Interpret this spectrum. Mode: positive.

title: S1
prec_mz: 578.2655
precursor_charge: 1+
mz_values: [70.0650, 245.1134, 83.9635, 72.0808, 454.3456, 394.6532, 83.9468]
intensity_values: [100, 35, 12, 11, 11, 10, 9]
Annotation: Low-mass fragments fit 72.0808 C4H10N+, 70.0650 C4H8N+. Retention time: 618 s. Collision energy 50.

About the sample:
Instrument: Thermo Orbitrap Exploris 240
Run type: pooled QC
This injection: material: Bacterial cells
Data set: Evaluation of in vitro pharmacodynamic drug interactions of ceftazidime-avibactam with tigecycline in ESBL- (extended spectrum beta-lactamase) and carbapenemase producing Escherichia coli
